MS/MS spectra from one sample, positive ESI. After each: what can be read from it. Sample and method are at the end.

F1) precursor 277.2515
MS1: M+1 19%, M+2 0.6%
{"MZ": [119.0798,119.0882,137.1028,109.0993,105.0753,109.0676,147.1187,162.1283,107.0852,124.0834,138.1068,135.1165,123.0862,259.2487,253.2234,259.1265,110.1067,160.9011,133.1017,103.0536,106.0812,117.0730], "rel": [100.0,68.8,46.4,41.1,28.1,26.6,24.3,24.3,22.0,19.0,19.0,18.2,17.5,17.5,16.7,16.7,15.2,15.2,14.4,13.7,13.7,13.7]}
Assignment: Ion formula probably C19H33O+. This scan alone may not settle the call. Some main peaks are unassigned, so the spectrum may be mixed. RT 2.1 min. Collision energy 20.

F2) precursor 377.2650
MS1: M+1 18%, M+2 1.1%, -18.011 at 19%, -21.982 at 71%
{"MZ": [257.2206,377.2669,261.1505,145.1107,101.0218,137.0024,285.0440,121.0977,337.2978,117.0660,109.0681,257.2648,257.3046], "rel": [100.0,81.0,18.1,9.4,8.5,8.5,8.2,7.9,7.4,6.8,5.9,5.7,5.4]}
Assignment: Ion formula probably C21H38NaO4+. Another ion of the same compound would help confirm this. Some main peaks are unassigned, so the spectrum may be mixed. RT 2.1 min. Collision energy 20.

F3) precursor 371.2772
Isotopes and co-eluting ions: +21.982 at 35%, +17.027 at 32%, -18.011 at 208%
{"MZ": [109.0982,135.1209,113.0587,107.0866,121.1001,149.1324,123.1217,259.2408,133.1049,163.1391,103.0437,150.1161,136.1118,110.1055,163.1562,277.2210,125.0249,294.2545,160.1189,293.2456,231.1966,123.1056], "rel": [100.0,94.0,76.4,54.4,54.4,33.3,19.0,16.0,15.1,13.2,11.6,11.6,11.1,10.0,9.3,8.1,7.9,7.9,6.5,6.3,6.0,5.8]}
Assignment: Ion formula probably C21H39O5+. Some main peaks are unassigned, so the spectrum may be mixed. RT 2.2 min. Collision energy 20.

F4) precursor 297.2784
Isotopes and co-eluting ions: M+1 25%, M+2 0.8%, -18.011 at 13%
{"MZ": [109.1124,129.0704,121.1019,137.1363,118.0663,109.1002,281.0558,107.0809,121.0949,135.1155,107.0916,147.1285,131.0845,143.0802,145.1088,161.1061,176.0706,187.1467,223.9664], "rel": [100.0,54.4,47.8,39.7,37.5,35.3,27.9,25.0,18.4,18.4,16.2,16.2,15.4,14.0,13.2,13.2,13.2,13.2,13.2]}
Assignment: Not annotated. RT 2.2 min. Collision energy 20.

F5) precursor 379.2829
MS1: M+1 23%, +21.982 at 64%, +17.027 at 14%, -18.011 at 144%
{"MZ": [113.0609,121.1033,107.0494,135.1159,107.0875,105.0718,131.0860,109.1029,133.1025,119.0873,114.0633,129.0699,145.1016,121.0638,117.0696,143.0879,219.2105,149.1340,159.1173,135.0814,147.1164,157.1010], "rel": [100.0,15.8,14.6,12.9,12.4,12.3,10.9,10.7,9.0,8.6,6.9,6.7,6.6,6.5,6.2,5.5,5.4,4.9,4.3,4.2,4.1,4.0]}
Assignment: Ion formula probably C23H39O4+. Another ion of the same compound would help confirm this. RT 2.3 min. Collision energy 20.

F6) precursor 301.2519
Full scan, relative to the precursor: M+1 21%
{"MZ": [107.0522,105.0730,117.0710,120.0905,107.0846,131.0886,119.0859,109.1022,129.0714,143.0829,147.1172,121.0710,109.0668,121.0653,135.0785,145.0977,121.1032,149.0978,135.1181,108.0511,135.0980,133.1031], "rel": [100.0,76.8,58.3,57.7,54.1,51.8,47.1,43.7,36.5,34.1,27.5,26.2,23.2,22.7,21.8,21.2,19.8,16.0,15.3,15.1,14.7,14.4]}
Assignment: Ion formula probably C21H33O+. This scan alone may not settle the call. Some main peaks are unassigned, so the spectrum may be mixed. RT 2.3 min. Collision energy 20.

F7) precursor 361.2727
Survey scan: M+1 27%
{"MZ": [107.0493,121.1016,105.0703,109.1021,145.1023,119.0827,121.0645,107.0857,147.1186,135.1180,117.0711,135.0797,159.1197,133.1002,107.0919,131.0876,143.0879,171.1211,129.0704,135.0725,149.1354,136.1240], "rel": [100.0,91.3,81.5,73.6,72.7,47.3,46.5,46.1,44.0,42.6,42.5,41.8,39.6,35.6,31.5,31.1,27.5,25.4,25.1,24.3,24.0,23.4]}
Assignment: Composition C23H37O3+; not identified further. RT 2.3 min. Collision energy 20.

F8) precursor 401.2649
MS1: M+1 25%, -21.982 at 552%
{"MZ": [401.2645,125.0199,137.1382,299.2339,113.0589,121.1018,125.0379,185.1383,149.1419,322.3537,109.1044,341.2563,107.0873,347.3102,133.1025,205.0468,211.0725,145.1126,126.0316,145.0960,271.2254,341.3111], "rel": [100.0,17.7,7.4,5.7,4.9,4.1,3.8,3.3,2.5,2.4,2.4,1.8,1.8,1.8,1.7,1.7,1.5,1.3,1.3,1.3,1.3,1.3], "ann": ["C23H38NaO4+ (precursor)","C4H6NaO3+","","C19H32NaO+","C6H9O2+","C9H13+","","","","","","","","","","C9H10NaO4+","","","","","C16H31O3+",""]}
Assignment: Ion formula probably C23H38NaO4+. Estimated probability 0.70. RT 2.3 min. Collision energy 20.

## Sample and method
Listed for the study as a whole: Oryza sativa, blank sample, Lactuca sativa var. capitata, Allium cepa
MS platform: Waters Xevo G2 Q-Tof
This injection: tissue: pericarp; organism: Persea americana
Study: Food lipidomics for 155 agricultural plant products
